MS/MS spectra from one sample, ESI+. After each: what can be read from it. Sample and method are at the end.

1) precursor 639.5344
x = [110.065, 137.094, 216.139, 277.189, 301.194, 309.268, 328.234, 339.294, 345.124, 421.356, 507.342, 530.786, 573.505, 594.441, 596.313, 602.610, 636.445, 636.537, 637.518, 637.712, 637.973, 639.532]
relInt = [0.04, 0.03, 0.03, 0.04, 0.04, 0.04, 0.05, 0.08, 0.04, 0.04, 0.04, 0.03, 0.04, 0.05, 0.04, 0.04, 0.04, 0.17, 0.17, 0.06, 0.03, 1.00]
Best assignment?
Unassigned. Observed at 746 s.

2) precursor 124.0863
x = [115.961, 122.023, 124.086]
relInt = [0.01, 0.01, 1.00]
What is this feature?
Best ion formula, uncertain: C6H10N3+. This scan alone may not settle the call. Observed at 747 s.

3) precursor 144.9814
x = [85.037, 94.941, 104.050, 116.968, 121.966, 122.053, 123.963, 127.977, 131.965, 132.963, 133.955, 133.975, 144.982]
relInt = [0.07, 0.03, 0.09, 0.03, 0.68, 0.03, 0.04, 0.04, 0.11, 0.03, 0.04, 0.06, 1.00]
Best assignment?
Likely inorganic or metal-containing ion. Observed at 748 s.

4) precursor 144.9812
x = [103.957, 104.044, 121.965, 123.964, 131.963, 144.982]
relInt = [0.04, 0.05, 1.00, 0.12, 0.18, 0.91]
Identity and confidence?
Likely inorganic or metal-containing ion. Observed at 748 s.

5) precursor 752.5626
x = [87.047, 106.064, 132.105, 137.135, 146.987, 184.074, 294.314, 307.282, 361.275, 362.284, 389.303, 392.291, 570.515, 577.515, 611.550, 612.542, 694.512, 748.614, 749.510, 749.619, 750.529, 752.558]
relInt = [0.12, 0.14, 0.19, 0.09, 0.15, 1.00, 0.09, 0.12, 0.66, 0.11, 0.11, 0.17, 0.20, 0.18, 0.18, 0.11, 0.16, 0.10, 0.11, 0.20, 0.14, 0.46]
assignment = ["", "C7H8N+", "", "", "", "C5H15NO4P+", "C20H40N+", "", "C23H37O3+", "", "C25H41O3+", "C20H43NO4P+", "", "C37H69O4+", "C38H76O3P+", "", "C40H73NO6P+", "", "", "", "", "precursor"]
Which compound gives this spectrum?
Best ion formula, uncertain: C43H79NO7P+. Likely class: Glycerophospholipids. Observed at 749 s.

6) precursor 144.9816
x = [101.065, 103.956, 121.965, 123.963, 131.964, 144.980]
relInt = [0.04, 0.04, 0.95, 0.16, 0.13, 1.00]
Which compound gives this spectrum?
Likely inorganic or metal-containing ion. Observed at 749 s.

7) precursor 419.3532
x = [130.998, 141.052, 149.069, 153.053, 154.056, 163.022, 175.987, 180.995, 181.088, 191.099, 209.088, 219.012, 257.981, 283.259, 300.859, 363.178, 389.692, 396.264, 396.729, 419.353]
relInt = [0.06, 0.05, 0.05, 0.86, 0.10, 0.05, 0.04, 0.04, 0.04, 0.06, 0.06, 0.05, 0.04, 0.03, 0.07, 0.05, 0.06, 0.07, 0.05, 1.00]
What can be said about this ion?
Best ion formula, uncertain: C27H47O3+. This scan alone may not settle the call. Observed at 750 s.

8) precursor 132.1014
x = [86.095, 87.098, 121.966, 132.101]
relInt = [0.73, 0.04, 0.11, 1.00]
assignment = ["C5H12N+", "", "", "precursor"]
Best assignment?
Tentatively Leucine, CC(C)CC(N)C(=O)O or a related isomer (C6H13NO2, [M+H]+). This scan alone may not settle the call. Observed at 757 s.
Possible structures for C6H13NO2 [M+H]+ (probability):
Leucine, CC(C)CC(N)C(=O)O 59%
Isoleucine, CCC(C)C(N)C(=O)O 5%
other 36%

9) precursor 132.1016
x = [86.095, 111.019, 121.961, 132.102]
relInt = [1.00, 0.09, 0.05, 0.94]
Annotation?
Best ion formula, uncertain: C6H14NO2+. This scan alone may not settle the call. Observed at 758 s.

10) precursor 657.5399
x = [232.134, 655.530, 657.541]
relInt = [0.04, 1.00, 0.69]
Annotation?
Best ion formula, uncertain: C40H74NaO5+. This scan alone may not settle the call. Observed at 760 s.

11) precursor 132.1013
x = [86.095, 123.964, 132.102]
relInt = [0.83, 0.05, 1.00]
assignment = ["C5H12N+", "", "precursor"]
What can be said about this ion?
Tentatively Leucine, CC(C)CC(N)C(=O)O or a related isomer (C6H13NO2, [M+H]+). Observed at 760 s.
Possible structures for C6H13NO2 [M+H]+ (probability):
Leucine, CC(C)CC(N)C(=O)O 50%
Isoleucine, CCC(C)C(N)C(=O)O 7%
other 43%

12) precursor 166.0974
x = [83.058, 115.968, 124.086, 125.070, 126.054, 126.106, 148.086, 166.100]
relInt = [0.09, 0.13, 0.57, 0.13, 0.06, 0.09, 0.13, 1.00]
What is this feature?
Losses from the precursor: H2O to 148.086, C2H2O to 124.086. Small ions: 148.086 C8H10N3+. Observed at 760 s.

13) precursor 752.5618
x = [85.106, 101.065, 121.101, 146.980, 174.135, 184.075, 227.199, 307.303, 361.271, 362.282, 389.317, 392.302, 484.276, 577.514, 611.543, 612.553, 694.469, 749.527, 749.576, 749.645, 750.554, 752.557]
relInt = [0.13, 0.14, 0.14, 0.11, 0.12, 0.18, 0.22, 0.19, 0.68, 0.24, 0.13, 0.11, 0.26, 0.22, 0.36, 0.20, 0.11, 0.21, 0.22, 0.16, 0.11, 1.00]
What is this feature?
Best ion formula, uncertain: C43H79NO7P+. Observed at 761 s.

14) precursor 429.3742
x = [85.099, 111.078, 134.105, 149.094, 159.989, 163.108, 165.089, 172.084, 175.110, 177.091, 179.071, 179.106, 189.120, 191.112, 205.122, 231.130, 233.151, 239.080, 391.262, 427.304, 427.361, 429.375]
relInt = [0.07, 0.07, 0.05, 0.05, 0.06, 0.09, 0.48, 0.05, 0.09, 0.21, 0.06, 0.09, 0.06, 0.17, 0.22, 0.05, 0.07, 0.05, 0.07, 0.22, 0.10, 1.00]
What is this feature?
Ion formula C29H49O2+; adduct and structure open. Observed at 764 s.

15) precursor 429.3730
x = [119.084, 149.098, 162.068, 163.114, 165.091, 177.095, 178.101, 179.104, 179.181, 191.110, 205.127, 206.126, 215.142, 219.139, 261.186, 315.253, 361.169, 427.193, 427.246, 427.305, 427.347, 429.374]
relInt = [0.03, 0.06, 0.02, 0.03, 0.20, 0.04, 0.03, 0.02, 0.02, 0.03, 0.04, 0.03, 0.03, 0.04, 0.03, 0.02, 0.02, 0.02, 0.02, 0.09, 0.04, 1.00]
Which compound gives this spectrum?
Ion formula C29H49O2+; adduct and structure open. Observed at 765 s.

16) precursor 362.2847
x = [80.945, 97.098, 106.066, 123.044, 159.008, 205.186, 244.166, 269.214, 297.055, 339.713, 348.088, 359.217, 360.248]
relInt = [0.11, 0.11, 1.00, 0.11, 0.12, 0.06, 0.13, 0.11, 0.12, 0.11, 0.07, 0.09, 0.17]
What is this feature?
Tentative formulas, best first: C26H36N+ (score 0.21, explains 27%). Small ions: 106.066 C7H8N+. Observed at 765 s.

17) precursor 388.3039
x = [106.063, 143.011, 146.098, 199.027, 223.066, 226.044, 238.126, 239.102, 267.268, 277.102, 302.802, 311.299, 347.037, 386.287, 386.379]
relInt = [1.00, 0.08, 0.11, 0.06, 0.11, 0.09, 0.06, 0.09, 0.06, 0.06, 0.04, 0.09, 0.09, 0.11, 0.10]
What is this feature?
Tentative formulas, best first: C21H42NO5+ (score 0.09, explains 37%). Observed at 769 s.

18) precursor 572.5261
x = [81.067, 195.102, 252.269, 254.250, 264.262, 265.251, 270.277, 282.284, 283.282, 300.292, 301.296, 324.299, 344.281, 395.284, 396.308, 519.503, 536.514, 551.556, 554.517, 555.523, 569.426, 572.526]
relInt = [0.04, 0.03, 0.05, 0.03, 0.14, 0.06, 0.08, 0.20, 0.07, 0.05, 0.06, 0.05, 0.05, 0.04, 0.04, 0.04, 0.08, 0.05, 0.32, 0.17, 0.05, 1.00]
assignment = ["", "C11H15O3+", "C17H34N+", "", "", "C18H33O+", "C17H36NO+", "", "", "", "", "", "C19H38NO4+", "", "", "", "", "", "C34H68NO4+", "", "", "precursor"]
What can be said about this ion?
Ion C34H70NO5+, likely [M+H]+ of C34H69NO5; structure open. Observed at 771 s.

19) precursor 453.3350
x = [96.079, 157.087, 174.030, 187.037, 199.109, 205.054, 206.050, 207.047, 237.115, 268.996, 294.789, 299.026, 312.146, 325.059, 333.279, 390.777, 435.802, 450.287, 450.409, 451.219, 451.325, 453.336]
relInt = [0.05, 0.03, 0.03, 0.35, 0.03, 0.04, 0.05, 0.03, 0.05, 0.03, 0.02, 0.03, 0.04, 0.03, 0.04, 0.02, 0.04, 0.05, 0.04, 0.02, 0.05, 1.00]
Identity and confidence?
Best ion formula, uncertain: C30H45O3+. This scan alone may not settle the call. Observed at 773 s.

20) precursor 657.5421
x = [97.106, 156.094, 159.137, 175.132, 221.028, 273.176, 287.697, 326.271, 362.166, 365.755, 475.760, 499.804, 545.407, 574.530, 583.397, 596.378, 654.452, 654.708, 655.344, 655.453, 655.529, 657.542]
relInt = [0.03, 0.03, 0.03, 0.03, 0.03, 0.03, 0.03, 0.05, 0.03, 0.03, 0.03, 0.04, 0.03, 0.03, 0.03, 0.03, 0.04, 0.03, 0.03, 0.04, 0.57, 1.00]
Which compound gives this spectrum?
Best ion formula, uncertain: C40H74NaO5+. This scan alone may not settle the call. Observed at 774 s.

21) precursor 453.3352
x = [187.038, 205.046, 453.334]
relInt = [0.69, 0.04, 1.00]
assignment = ["C11H7O3+", "", "precursor"]
Annotation?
Best ion formula, uncertain: C30H45O3+. This scan alone may not settle the call. Observed at 775 s.

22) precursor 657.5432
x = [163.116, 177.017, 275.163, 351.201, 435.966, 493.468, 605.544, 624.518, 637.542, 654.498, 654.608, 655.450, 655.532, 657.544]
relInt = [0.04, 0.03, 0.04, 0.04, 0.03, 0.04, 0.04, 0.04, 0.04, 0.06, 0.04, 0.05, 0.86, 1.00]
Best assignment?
Best ion formula, uncertain: C40H74NaO5+. This scan alone may not settle the call. Observed at 775 s.

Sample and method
Organism: Mus musculus
Mass spectrometer: maXis
Genotype: Iga knockout
Strain: C57Bl/6
Antibiotics: none
Method: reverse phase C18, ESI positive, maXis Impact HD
Material: feces
Treatment: normal chow diet
Extract: ethanol-water (9:1)
Health: NASH, adenomas, no IgA
Time: 11 months
Data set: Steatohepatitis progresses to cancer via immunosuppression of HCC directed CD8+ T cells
